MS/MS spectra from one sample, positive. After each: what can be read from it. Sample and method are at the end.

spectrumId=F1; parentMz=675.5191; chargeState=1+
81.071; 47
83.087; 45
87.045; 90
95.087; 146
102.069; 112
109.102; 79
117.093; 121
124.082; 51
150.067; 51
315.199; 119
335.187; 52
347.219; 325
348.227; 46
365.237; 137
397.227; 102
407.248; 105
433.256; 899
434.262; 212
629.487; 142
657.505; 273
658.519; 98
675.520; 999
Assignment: Tentative composition C39H72NaO7+. The call may need more than this one scan. RT 6.4 min.

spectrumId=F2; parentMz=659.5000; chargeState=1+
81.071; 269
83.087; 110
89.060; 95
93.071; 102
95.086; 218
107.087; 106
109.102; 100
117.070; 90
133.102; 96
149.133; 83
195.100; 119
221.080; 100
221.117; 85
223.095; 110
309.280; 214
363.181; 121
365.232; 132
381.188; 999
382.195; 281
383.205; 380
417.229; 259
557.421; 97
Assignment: Fragments with one fitting formula: 149.133 C11H17+, 133.102 C10H13+, 117.070 C9H9+, 109.102 C8H13+, 107.087 C8H11+, 95.086 C7H11+, 93.071 C7H9+, 89.060 C4H9O2+, 83.087 C6H11+, 81.071 C6H9+. RT 6.4 min.

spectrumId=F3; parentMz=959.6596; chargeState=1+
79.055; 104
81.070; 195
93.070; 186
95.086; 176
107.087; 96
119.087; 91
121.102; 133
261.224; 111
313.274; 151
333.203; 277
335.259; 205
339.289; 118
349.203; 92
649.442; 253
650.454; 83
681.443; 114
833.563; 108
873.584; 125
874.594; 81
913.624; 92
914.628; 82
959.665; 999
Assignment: Neutral losses: C2H6O to 913.624. Fragments with one fitting formula: 121.102 C9H13+, 119.087 C9H11+, 107.087 C8H11+, 95.086 C7H11+, 93.070 C7H9+, 81.070 C6H9+. RT 6.5 min.

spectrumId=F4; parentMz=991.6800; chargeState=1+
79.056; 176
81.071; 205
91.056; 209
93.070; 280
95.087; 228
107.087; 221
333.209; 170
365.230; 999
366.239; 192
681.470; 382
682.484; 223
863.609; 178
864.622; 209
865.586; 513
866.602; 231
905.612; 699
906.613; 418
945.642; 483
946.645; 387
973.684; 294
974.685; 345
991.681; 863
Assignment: Neutral losses: C2H6O to 945.642. Fragments with one fitting formula: 93.070 C7H9+. RT 6.5 min.

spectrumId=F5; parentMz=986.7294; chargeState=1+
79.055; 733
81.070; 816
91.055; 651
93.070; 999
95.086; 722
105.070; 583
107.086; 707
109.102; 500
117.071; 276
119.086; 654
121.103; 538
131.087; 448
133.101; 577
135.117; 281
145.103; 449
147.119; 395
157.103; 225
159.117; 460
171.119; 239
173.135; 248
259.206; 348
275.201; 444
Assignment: Fragments with one fitting formula: 159.117 C12H15+, 135.117 C10H15+, 133.101 C10H13+, 119.086 C9H11+, 109.102 C8H13+, 107.086 C8H11+, 105.070 C8H9+, 95.086 C7H11+, 93.070 C7H9+, 91.055 C7H7+, 81.070 C6H9+, 79.055 C6H7+. Possible markers: 91.055 (benzyl or tropylium). RT 6.5 min.

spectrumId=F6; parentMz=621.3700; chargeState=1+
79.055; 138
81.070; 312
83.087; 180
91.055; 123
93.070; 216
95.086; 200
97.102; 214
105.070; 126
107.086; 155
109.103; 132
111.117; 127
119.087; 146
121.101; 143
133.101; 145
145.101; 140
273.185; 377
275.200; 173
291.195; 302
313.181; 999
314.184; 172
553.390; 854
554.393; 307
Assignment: Fragments with one fitting formula: 145.101 C11H13+, 133.101 C10H13+, 121.101 C9H13+, 111.117 C8H15+, 107.086 C8H11+, 105.070 C8H9+, 97.102 C7H13+, 95.086 C7H11+, 93.070 C7H9+, 91.055 C7H7+, 81.070 C6H9+, 79.055 C6H7+. RT 6.7 min.

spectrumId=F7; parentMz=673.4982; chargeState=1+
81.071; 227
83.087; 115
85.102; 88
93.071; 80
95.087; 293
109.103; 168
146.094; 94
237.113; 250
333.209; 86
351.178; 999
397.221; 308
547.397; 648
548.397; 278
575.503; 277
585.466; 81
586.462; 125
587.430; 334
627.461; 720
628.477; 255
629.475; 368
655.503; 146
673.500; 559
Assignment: Tentative composition C39H70NaO7+. This scan alone may not settle the call. Confidence 0.59. RT 6.8 min.
Fragment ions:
  83.087 C6H11+
  237.113 C13H17O4+
  351.178 C17H28NaO6+
  397.221 C19H34NaO7+
  547.397 C31H56NaO6+
  586.462 C37H62O5+•
  627.461 C37H64NaO6+ (C2H6O lost)
  629.475 C37H66NaO6+ (C2H4O lost)
  673.500 precursor

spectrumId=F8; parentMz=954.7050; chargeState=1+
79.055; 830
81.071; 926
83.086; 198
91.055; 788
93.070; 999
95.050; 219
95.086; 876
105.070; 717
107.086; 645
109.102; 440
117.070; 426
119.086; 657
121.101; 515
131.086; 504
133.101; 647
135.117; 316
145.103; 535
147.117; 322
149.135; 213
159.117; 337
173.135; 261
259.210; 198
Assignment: Fragments with one fitting formula: 159.117 C12H15+, 147.117 C11H15+, 135.117 C10H15+, 133.101 C10H13+, 131.086 C10H11+, 121.101 C9H13+, 119.086 C9H11+, 117.070 C9H9+, 109.102 C8H13+, 107.086 C8H11+, 105.070 C8H9+, 95.086 C7H11+, 95.050 C6H7O+, 93.070 C7H9+, 91.055 C7H7+, 83.086 C6H11+, 81.071 C6H9+, 79.055 C6H7+. Possible markers: 91.055 (benzyl or tropylium). RT 6.8 min.

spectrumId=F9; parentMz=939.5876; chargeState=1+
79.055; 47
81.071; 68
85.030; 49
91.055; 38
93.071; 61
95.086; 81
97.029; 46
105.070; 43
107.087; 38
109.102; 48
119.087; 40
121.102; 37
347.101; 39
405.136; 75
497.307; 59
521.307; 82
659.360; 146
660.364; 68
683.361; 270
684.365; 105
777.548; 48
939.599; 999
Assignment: Fragments with one fitting formula: 121.102 C9H13+, 109.102 C8H13+, 105.070 C8H9+, 97.029 C5H5O2+, 95.086 C7H11+, 93.071 C7H9+, 91.055 C7H7+, 81.071 C6H9+, 79.055 C6H7+. RT 6.8 min.

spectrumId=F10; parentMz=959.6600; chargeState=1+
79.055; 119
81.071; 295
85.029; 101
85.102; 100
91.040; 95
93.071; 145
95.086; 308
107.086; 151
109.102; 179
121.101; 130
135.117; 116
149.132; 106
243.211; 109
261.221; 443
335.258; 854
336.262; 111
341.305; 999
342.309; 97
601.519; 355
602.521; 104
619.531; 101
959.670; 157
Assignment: Fragments with one fitting formula: 149.132 C11H17+, 135.117 C10H15+, 121.101 C9H13+, 109.102 C8H13+, 107.086 C8H11+, 95.086 C7H11+, 91.040 C3H7O3+, 85.102 C6H13+, 85.029 C4H5O2+, 81.071 C6H9+, 79.055 C6H7+. RT 6.9 min.

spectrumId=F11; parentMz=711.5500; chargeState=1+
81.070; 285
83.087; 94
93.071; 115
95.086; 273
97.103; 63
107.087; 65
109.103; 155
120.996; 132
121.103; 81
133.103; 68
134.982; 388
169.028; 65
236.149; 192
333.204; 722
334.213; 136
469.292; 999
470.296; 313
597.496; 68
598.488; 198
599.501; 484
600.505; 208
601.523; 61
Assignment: Fragments with one fitting formula: 95.086 C7H11+, 93.071 C7H9+, 81.070 C6H9+. RT 6.9 min.

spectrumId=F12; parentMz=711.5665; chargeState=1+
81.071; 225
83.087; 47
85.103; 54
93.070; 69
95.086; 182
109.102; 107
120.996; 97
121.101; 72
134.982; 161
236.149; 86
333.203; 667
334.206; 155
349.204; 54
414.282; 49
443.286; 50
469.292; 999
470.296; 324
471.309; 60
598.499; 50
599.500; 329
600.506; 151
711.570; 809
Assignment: Fragments with one fitting formula: 121.101 C9H13+, 109.102 C8H13+, 95.086 C7H11+, 93.070 C7H9+, 81.071 C6H9+. RT 7.0 min.

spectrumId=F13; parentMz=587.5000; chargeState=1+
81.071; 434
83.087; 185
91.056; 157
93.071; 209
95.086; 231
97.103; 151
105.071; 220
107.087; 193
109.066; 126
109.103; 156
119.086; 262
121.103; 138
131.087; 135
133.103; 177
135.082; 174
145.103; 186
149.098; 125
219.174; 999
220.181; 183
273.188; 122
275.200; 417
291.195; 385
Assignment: Tentative composition C36H68NaO4+. Confidence 0.59. RT 7.1 min.
Fragment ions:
  81.071 C6H9+
  95.086 C7H11+
  119.086 C9H11+
  219.174 C15H23O+

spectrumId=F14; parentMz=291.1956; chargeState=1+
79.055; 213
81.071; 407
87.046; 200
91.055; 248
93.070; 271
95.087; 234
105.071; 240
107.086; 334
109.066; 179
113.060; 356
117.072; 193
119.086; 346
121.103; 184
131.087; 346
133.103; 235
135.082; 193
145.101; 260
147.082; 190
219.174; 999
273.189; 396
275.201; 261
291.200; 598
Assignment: Fragments with one fitting formula: 145.101 C11H13+, 119.086 C9H11+, 113.060 C6H9O2+, 107.086 C8H11+, 93.070 C7H9+, 91.055 C7H7+, 79.055 C6H7+. Possible markers: 91.055 (benzyl or tropylium). RT 7.1 min.

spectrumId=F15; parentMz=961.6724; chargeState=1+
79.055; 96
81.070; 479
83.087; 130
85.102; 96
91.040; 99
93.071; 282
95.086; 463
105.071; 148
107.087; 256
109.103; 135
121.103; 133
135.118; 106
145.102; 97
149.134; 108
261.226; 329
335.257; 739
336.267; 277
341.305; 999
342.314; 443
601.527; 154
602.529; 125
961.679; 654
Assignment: Fragments with one fitting formula: 149.134 C11H17+, 145.102 C11H13+, 107.087 C8H11+, 105.071 C8H9+, 95.086 C7H11+, 85.102 C6H13+, 83.087 C6H11+, 81.070 C6H9+. RT 7.1 min.

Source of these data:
Sample origin: Zea mays
Mass spectrometer: Q-Exactive
Method: Q-Exactive LC-MS/MS
Health: infected
Project: 3D-Maize I
Keywords: Maize, Metabolomics, LC-MS/MS
